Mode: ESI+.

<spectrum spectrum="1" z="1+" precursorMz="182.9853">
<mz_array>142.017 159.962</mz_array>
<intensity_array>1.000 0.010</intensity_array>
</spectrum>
Likely inorganic or metal-containing ion. A better scan would help confirm this. RT 6.2 min. CE 35.

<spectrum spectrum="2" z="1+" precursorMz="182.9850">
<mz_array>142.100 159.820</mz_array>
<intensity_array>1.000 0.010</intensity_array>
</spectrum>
Likely inorganic or metal-containing ion. A better scan would help confirm this. RT 5.0 min. CE 35.

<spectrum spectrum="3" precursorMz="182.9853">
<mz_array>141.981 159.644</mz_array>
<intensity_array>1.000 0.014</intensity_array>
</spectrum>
Likely inorganic or metal-containing ion. A better scan would help confirm this. RT 6.1 min. CE 35.

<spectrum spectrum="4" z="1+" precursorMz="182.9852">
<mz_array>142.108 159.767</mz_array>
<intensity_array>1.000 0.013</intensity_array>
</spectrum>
Likely inorganic or metal-containing ion. A better scan would help confirm this. RT 6.2 min. CE 35.

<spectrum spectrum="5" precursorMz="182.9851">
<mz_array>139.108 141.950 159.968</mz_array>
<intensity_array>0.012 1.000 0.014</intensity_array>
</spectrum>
Likely inorganic or metal-containing ion. A better scan would help confirm this. RT 6.1 min. CE 35.

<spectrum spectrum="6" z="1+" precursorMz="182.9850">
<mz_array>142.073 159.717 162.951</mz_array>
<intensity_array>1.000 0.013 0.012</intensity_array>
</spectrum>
Likely inorganic or metal-containing ion. A better scan would help confirm this. RT 4.8 min. CE 35.

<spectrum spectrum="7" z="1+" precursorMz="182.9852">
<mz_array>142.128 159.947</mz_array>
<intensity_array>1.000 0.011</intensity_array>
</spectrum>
Likely inorganic or metal-containing ion. A better scan would help confirm this. RT 6.0 min. CE 35.

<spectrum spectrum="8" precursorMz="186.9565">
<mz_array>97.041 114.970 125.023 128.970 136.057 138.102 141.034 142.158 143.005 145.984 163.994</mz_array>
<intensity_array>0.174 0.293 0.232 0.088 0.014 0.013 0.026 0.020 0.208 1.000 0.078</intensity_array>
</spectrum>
Likely inorganic or metal-containing ion. A better scan would help confirm this. The spectrum may be mixed. RT 2.6 min. CE 35.

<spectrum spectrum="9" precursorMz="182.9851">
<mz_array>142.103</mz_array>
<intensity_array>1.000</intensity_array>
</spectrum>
Likely inorganic or metal-containing ion. A better scan would help confirm this. RT 5.9 min. CE 35.

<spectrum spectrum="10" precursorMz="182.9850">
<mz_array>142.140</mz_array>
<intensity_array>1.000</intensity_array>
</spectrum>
Likely inorganic or metal-containing ion. A better scan would help confirm this. RT 5.9 min. CE 35.

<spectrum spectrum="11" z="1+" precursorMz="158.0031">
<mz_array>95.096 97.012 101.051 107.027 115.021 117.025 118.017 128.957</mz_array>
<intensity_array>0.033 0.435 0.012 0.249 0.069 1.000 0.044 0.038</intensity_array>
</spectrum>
Likely inorganic or metal-containing ion. A better scan would help confirm this. RT 2.9 min. CE 35.

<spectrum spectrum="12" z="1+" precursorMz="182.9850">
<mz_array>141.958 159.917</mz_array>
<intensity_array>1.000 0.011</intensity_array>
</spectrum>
Likely inorganic or metal-containing ion. A better scan would help confirm this. RT 6.2 min. CE 35.

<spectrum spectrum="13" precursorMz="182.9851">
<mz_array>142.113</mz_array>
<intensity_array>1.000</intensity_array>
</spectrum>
Likely inorganic or metal-containing ion. A better scan would help confirm this. RT 5.9 min. CE 35.

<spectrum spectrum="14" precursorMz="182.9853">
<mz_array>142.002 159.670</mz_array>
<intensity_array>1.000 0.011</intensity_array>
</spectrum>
Likely inorganic or metal-containing ion. A better scan would help confirm this. RT 3.7 min. CE 35.

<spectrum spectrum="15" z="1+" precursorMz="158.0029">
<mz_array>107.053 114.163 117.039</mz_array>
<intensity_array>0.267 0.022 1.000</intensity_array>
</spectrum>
Likely inorganic or metal-containing ion. A better scan would help confirm this. RT 3.7 min. CE 35.

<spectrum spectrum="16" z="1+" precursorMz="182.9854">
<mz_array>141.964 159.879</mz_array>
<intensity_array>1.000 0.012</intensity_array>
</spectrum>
Likely inorganic or metal-containing ion. A better scan would help confirm this. RT 6.3 min. CE 35.

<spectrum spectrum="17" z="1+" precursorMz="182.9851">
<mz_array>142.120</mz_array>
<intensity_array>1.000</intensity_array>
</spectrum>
Likely inorganic or metal-containing ion. A better scan would help confirm this. RT 4.1 min. CE 35.

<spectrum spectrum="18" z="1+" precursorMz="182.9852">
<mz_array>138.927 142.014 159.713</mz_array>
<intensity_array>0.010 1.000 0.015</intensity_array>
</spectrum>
Likely inorganic or metal-containing ion. A better scan would help confirm this. RT 6.0 min. CE 35.

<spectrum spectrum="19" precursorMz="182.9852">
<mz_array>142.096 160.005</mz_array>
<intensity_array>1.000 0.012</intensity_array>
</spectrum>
Likely inorganic or metal-containing ion. A better scan would help confirm this. RT 6.0 min. CE 35.

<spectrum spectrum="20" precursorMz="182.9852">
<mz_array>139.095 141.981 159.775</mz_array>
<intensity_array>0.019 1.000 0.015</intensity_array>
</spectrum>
Likely inorganic or metal-containing ion. A better scan would help confirm this. RT 3.5 min. CE 35.

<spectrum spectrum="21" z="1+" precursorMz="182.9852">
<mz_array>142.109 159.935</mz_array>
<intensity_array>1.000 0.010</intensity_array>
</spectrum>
Likely inorganic or metal-containing ion. A better scan would help confirm this. RT 6.0 min. CE 35.

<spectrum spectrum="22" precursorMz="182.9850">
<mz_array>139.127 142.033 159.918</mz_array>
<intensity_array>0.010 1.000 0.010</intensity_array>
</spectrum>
Likely inorganic or metal-containing ion. A better scan would help confirm this. RT 6.1 min. CE 35.

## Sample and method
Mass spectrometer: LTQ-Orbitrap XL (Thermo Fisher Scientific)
This injection: blank or medium control
Project: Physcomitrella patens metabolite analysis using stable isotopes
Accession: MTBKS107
